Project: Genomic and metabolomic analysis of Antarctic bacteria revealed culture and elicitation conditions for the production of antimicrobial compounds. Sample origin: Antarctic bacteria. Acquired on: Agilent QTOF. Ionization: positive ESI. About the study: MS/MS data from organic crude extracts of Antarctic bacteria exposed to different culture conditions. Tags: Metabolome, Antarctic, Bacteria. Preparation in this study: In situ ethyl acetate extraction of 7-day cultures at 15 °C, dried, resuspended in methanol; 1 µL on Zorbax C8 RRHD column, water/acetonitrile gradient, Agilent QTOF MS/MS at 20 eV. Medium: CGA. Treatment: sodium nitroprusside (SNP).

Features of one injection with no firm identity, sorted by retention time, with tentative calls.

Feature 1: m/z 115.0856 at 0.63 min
{"peakList": [[58.065,100,"C3H8N+ (C2H3NO lost)"],[56.977,28],[72.936,28],[63.024,22,"C5H3+ (H8N2O lost)"],[55.934,17],[57.933,17],[53.940,7],[59.931,3]]}
Annotation?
Tentatively 1,3-Dimethyl-2-imidazolidinone, CN1CCN(C)C1=O (C5H10N2O, [M+H]+). Confidence 0.52.
Ranked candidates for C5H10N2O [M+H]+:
- 0.52 1,3-Dimethyl-2-imidazolidinone, CN1CCN(C)C1=O
- 0.48 not listed

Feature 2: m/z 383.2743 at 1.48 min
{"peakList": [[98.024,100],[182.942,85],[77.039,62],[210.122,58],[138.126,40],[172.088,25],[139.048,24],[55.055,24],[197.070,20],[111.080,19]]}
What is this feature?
By mass alone: 98.024 C4H4NO2+, 77.039 C6H5+, 55.055 C4H7+. Formula: undetermined. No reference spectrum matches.

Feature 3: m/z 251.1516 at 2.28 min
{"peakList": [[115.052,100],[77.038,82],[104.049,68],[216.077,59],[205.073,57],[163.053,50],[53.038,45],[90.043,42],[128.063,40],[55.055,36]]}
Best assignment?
By mass alone: 55.055 C4H7+. Formula: undetermined. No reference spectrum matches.

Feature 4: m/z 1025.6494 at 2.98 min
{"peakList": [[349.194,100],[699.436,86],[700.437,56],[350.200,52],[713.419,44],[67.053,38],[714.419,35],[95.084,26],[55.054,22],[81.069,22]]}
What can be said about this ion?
By mass alone: 55.054 C4H7+. Formula: undetermined. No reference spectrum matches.

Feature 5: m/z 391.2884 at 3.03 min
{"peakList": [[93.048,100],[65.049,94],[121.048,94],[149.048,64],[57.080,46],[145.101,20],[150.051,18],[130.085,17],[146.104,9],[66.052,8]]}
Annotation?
By mass alone: 145.101 C11H13+. Formula: undetermined. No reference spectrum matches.

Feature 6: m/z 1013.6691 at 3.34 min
{"peakList": [[335.217,100],[67.054,46,"C5H7+"],[685.458,33,"C36H70KO9+"],[557.376,33],[336.220,27],[686.460,27],[589.319,23,"C29H49O12+"],[701.435,22,"C39H66KO8+"],[901.538,16,"C49H82KO12+"],[69.070,16,"C5H9+"]]}
Identity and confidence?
Best ion formula, uncertain: C57H98KO12+. Another ion of the same compound would help confirm this. Confidence 0.75.

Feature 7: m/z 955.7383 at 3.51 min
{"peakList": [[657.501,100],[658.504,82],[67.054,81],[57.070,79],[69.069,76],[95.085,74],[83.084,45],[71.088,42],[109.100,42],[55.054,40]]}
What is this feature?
By mass alone: 69.069 C5H9+, 67.054 C5H7+, 57.070 C4H9+, 55.054 C4H7+. Formula: undetermined. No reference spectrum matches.
